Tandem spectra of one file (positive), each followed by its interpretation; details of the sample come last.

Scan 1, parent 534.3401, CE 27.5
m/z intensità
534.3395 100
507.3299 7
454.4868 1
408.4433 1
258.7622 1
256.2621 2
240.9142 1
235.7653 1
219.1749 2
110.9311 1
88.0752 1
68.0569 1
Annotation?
Ion formula probably C28H49NNaO7+. Estimated probability 0.51.
Peak formulas, by exact mass: 534.3395: C28H49NNaO7+ precursor; 507.3299: C27H48NaO7+ loss of HCN; 256.2621: C16H34NO+; 219.1749: C15H23O+; 88.0752: C4H10NO+

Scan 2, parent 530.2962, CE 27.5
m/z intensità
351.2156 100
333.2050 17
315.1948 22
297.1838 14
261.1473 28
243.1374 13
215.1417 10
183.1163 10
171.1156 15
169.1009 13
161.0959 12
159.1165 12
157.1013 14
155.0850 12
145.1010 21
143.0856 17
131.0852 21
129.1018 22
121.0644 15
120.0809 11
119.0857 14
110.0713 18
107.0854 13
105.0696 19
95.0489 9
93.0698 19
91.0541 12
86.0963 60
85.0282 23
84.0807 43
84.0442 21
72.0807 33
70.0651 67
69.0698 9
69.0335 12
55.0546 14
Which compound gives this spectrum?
Small ions: 169.1009 C13H13+, 159.1165 C12H15+, 157.1013 C12H13+, 155.0850 C12H11+, 145.1010 C11H13+, 143.0856 C11H11+, 131.0852 C10H11+, 129.1018 C6H13N2O+, 121.0644 C8H9O+, 120.0809 C8H10N+, 119.0857 C9H11+, 110.0713 C5H8N3+, 107.0854 C8H11+, 105.0696 C8H9+, 95.0489 C6H7O+, 93.0698 C7H9+, 91.0541 C7H7+, 86.0963 C5H12N+, 85.0282 C4H5O2+, 84.0807 C5H10N+, 84.0442 C4H6NO+, 72.0807 C4H10N+, 70.0651 C4H8N+, 69.0698 C5H9+, 69.0335 C4H5O+, 55.0546 C4H7+.

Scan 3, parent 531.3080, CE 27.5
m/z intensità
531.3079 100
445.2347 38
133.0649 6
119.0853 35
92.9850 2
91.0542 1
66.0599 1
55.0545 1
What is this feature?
Tentative formulas, best first: C27H48O8P+, score 0.75. Top candidate: [M+H]+ of C27H47O8P. Assuming C27H48O8P+: assigned ions: 445.2347 C22H38O7P+, 133.0649 C9H9O+, 119.0853 C9H11+.

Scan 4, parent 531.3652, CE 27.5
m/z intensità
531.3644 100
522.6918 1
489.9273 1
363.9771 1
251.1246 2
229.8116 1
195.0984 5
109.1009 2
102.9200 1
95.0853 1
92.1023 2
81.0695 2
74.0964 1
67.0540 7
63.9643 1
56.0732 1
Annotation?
Ion formula probably C30H52NaO6+. Estimated probability 0.80.
Peak formulas, by exact mass: 531.3644: C30H52NaO6+ precursor; 251.1246: C12H20NaO4+; 195.0984: C9H16NaO3+; 109.1009: C8H13+; 95.0853: C7H11+; 81.0695: C6H9+; 67.0540: C5H7+

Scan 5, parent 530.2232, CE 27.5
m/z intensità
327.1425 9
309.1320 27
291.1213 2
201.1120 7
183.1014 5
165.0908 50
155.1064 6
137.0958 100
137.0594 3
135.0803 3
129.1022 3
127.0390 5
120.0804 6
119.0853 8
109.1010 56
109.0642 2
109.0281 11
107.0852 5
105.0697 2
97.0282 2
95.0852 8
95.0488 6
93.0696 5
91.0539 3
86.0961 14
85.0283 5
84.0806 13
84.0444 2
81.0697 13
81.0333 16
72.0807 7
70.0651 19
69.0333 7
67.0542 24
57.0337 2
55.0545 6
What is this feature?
Ion formula probably C24H36NO12+. Estimated probability 0.51.
Peak formulas, by exact mass: 327.1425: C16H23O7+; 309.1320: C16H21O6+; 201.1120: C10H17O4+; 183.1014: C10H15O3+; 165.0908: C10H13O2+; 155.1064: C9H15O2+; 137.0958: C9H13O+; 127.0390: C6H7O3+; 120.0804: C8H10N+; 119.0853: C9H11+; 109.1010: C8H13+; 109.0281: C6H5O2+; 107.0852: C8H11+; 95.0852: C7H11+; 95.0488: C6H7O+; 93.0696: C7H9+; 86.0961: C5H12N+; 85.0283: C4H5O2+; 84.0806: C5H10N+; 81.0697: C6H9+; 81.0333: C5H5O+; 72.0807: C4H10N+; 70.0651: C4H8N+; 69.0333: C4H5O+; 67.0542: C5H7+; 55.0545: C4H7+

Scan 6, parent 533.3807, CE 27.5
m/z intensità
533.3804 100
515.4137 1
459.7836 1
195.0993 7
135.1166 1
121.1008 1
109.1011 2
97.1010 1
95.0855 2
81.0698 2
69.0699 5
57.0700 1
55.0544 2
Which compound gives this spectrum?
Tentative formulas, best first: C30H54NaO6+, score 0.16. Small ions: 135.1166 C10H15+, 121.1008 C9H13+, 109.1011 C8H13+, 97.1010 C7H13+, 95.0855 C7H11+, 81.0698 C6H9+, 69.0699 C5H9+, 57.0700 C4H9+, 55.0544 C4H7+.

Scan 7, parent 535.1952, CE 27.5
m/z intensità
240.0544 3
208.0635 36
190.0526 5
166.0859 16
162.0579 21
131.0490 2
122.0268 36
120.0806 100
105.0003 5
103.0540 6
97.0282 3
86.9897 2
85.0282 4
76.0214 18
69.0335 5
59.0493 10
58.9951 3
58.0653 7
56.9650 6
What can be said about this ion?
Tentative formulas, best first: C22H35N2O11S+, score 0.15. Small ions: 120.0806 C8H10N+, 103.0540 C8H7+, 59.0493 C3H7O+, 58.0653 C3H8N+.

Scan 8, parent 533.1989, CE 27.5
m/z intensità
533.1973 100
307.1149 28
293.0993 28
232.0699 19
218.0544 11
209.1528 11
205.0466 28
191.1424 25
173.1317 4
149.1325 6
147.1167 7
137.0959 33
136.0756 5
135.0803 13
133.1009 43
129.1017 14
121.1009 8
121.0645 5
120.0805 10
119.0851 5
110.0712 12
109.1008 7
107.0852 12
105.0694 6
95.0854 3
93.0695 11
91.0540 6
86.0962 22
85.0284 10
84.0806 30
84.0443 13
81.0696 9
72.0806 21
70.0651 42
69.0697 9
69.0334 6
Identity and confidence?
Tentative formulas, best first: C23H29N6O9+, score 0.13. Small ions: 173.1317 C13H17+, 149.1325 C11H17+, 147.1167 C11H15+, 137.0959 C9H13O+, 136.0756 C8H10NO+, 135.0803 C9H11O+, 133.1009 C10H13+, 129.1017 C6H13N2O+, 121.1009 C9H13+, 121.0645 C8H9O+, 120.0805 C8H10N+, 119.0851 C9H11+, 110.0712 C5H8N3+, 109.1008 C8H13+, 107.0852 C8H11+, 105.0694 C8H9+, 95.0854 C7H11+, 93.0695 C7H9+, 91.0540 C7H7+, 86.0962 C5H12N+, 85.0284 C4H5O2+, 84.0806 C5H10N+, 84.0443 C4H6NO+, 81.0696 C6H9+, 72.0806 C4H10N+, 70.0651 C4H8N+, 69.0697 C5H9+, 69.0334 C4H5O+.

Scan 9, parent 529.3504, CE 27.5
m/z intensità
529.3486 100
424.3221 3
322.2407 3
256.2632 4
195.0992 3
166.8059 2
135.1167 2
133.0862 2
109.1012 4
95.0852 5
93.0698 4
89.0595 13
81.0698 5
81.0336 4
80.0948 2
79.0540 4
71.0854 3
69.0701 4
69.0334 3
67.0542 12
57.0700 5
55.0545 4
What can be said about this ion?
Small ions: 135.1167 C10H15+, 133.0862 C6H13O3+, 109.1012 C8H13+, 95.0852 C7H11+, 93.0698 C7H9+, 89.0595 C4H9O2+, 81.0698 C6H9+, 81.0336 C5H5O+, 79.0540 C6H7+, 71.0854 C5H11+, 69.0701 C5H9+, 69.0334 C4H5O+, 67.0542 C5H7+, 57.0700 C4H9+, 55.0545 C4H7+.

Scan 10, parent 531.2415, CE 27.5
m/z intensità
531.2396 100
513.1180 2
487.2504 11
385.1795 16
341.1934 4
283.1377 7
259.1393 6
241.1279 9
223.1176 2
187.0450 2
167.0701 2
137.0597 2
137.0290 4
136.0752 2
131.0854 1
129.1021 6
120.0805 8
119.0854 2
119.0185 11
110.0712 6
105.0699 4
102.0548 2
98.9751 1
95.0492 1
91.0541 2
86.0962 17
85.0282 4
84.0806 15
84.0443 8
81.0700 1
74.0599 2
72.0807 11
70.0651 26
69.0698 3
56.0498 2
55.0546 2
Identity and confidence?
Tentative formulas, best first: C21H35N6O10+, score 0.10. Losses from the precursor: CO2 to 487.2504. Small ions: 137.0597 C8H9O2+, 136.0752 C8H10NO+, 131.0854 C10H11+, 129.1021 C6H13N2O+, 120.0805 C8H10N+, 119.0854 C9H11+, 110.0712 C5H8N3+, 105.0699 C8H9+, 102.0548 C4H8NO2+, 95.0492 C6H7O+, 91.0541 C7H7+, 86.0962 C5H12N+, 85.0282 C4H5O2+, 84.0806 C5H10N+, 84.0443 C4H6NO+, 81.0700 C6H9+, 74.0599 C3H8NO+, 72.0807 C4H10N+, 70.0651 C4H8N+, 69.0698 C5H9+, 56.0498 C3H6N+, 55.0546 C4H7+.

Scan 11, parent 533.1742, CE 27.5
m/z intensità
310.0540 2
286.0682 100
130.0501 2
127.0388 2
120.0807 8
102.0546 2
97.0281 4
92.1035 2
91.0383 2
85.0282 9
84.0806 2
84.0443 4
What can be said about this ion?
Tentative formulas, best first: C23H30N2NaO11+, score 0.11. Small ions: 120.0807 C8H10N+, 85.0282 C4H5O2+.

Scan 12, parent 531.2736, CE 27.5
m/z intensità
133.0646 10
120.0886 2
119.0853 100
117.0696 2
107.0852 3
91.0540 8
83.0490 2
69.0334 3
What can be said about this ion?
Tentative formulas, best first: C33H39O6+, score 0.80; C25H43N2O8S+, score 0.17. Assuming C33H39O6+: fragments: 133.0646 C9H9O+, 119.0853 C9H11+, 91.0540 C7H7+.

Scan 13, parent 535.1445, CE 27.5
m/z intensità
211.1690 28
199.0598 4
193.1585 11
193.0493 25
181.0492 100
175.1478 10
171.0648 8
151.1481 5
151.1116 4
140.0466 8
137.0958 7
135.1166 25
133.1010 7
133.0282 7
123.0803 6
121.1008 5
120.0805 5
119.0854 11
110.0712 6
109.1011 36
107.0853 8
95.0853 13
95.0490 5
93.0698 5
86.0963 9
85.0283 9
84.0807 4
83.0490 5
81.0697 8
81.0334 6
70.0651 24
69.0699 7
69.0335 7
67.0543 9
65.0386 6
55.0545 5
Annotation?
Small ions: 171.0648 C8H11O4+, 137.0958 C9H13O+, 135.1166 C10H15+, 133.1010 C10H13+, 123.0803 C8H11O+, 120.0805 C8H10N+, 119.0854 C9H11+, 110.0712 C5H8N3+, 109.1011 C8H13+, 107.0853 C8H11+, 95.0853 C7H11+, 86.0963 C5H12N+, 85.0283 C4H5O2+, 81.0697 C6H9+, 81.0334 C5H5O+, 70.0651 C4H8N+, 69.0699 C5H9+, 69.0335 C4H5O+, 67.0543 C5H7+, 65.0386 C5H5+.

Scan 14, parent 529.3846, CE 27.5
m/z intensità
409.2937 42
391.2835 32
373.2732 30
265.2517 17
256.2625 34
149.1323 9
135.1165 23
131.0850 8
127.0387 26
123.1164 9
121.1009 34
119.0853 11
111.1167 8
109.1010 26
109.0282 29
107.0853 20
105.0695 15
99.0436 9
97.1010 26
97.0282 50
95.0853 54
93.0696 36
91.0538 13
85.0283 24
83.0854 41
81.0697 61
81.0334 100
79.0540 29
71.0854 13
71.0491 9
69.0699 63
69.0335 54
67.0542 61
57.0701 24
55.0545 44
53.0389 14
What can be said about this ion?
Tentative formulas, best first: C28H53N2O7+, score 0.48. Small ions: 149.1323 C11H17+, 135.1165 C10H15+, 131.0850 C10H11+, 127.0387 C6H7O3+, 123.1164 C9H15+, 121.1009 C9H13+, 119.0853 C9H11+, 111.1167 C8H15+, 109.1010 C8H13+, 109.0282 C6H5O2+, 107.0853 C8H11+, 105.0695 C8H9+, 99.0436 C5H7O2+, 97.1010 C7H13+, 97.0282 C5H5O2+, 95.0853 C7H11+, 93.0696 C7H9+, 91.0538 C7H7+, 85.0283 C4H5O2+, 83.0854 C6H11+, 81.0697 C6H9+, 81.0334 C5H5O+, 79.0540 C6H7+, 71.0854 C5H11+, 71.0491 C4H7O+, 69.0699 C5H9+, 69.0335 C4H5O+, 67.0542 C5H7+, 57.0701 C4H9+, 55.0545 C4H7+, 53.0389 C4H5+.

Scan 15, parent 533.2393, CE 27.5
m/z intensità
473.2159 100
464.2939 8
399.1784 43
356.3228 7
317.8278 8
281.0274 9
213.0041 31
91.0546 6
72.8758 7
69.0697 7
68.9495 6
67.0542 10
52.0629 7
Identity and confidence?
Small ions: 91.0546 C7H7+, 69.0697 C5H9+, 67.0542 C5H7+.

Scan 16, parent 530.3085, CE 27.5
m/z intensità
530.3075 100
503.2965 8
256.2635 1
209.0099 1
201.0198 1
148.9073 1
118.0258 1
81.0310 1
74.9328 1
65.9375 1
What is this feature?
Tentative formulas, best first: C28H45NNaO7+, score 0.35. Losses from the precursor: HCN to 503.2965.

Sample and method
Study organism: Manihot esculenta
Instrument: Q Exactive
Study: Reference metabolome of Manihot esculenta, several tissues, redundant spectra removed
